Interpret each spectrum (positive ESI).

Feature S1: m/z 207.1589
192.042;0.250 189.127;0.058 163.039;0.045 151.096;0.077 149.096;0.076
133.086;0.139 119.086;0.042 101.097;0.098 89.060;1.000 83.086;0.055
Likely Triethylene glycol monobutyl ether, CCCCOCCOCCOCCO or a close isomer (C10H22O4, [M+H]+). Confidence 0.72. Observed at 318 s.
Peak formulas, by exact mass: 83.086 C6H11+ | 89.060 C4H9O2+ | 101.097 C6H13O+ | 119.086 C9H11+ | 133.086 C6H13O3+ | 151.096 C6H15O4+
Structure candidates for C10H22O4 [M+H]+, most likely first: 0.27 Triethylene glycol monobutyl ether, CCCCOCCOCCOCCO | 0.73 none of these

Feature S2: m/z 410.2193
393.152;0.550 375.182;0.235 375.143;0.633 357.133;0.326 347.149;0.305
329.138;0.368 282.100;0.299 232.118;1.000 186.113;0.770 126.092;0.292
Neutral losses: H2O + NH3 to 375.182. By mass alone: 126.092 C7H12NO+. Observed at 318 s.

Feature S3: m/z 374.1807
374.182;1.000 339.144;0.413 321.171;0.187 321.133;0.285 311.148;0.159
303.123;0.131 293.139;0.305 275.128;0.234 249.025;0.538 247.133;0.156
Likely formula C17H24O8 ([M+NH4]+, ion C17H28NO8+). Confidence 0.77. Observed at 319 s.
Peak formulas, by exact mass: 247.133 C15H19O3+ | 275.128 C16H19O4+ | 293.139 C16H21O5+ | 303.123 C17H19O5+ | 311.148 C16H23O6+ | 321.133 C17H21O6+ | 339.144 C17H23O7+ | 374.182 C17H28NO8+ precursor

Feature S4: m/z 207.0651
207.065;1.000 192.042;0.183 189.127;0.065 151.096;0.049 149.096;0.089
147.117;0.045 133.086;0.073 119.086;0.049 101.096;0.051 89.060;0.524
Likely formula C11H10O4 ([M+H]+, ion C11H11O4+). Observed at 318 s.

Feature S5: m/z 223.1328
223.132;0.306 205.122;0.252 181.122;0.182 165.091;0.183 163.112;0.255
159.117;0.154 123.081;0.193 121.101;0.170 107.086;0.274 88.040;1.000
Ion formula C13H19O3+; adduct and structure open. Confidence 1.00. Observed at 323 s.
Peak formulas, by exact mass: 107.086 C8H11+ | 121.101 C9H13+ | 123.081 C8H11O+ | 159.117 C12H15+ | 163.112 C11H15O+ | 165.091 C10H13O2+ | 181.122 C11H17O2+ | 205.122 C13H17O2+ | 223.132 C13H19O3+ precursor

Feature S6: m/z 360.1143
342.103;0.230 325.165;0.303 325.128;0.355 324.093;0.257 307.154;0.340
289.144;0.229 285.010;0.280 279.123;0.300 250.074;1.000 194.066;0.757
Neutral losses: 2 H2O to 324.093. Observed at 326 s.

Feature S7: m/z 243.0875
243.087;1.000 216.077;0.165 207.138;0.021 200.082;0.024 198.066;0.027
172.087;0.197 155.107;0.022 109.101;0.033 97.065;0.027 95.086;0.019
Likely lumichrome, Cc1cc2nc3[nH]c(=O)[nH]c(=O)c3nc2cc1C (C12H10N4O2, [M+H]+). Class: Pteridines and derivatives. Confidence 0.75. Observed at 317 s.
Peak formulas, by exact mass: 172.087 C10H10N3+ | 198.066 C11H8N3O+ | 200.082 C11H10N3O+ | 216.077 C11H10N3O2+ | 243.087 C12H11N4O2+ precursor
Structure candidates for C12H10N4O2 [M+H]+, most likely first: 0.75 lumichrome, Cc1cc2nc3[nH]c(=O)[nH]c(=O)c3nc2cc1C | 0.05 8,9-dimethyl-1H-pyrimido[5,4-c]cinnoline-2,4-dione, Cc1cc2nnc3c(=O)[nH]c(=O)[nH]c3c2cc1C | 0.20 none of these

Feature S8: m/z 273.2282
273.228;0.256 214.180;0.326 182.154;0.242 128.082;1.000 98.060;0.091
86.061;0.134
Likely formula C13H28N4O2 ([M+H]+, ion C13H29N4O2+). Confidence 0.90. Observed at 319 s.
Peak formulas, by exact mass: 86.061 C4H8NO+ | 98.060 C5H8NO+ | 128.082 C5H10N3O+ | 182.154 C11H20NO+ | 214.180 C12H24NO2+ | 273.228 C13H29N4O2+ precursor
Structure candidates for C13H28N4O2 [M+H]+, most likely first: 0.20 3-carbamimidamido-N-(2-methoxyheptyl)-2-methylpropanamide, CCCCCC(CNC(=O)C(C)CNC(=N)N)OC | 0.17 CCCCCC(CNC(=O)C(C)CNC=NN)OC | 0.63 none of these

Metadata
Source given for the study: environmental samples
Mass spectrometer: Q Exactive
Study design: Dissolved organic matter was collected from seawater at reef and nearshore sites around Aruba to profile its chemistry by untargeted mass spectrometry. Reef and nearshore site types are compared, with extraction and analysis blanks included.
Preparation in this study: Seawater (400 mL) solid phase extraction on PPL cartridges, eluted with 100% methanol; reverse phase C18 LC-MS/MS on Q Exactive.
Sample: material: seawater dissolved organic matter; method: C18 reverse phase, Q Exactive; extract: solid phase extraction (PPL), methanol elution; setting: nearshore; depth (m): 12.1
Title: DOM samples from Aruba 2019
Keywords: dissolved organic matter
Accession: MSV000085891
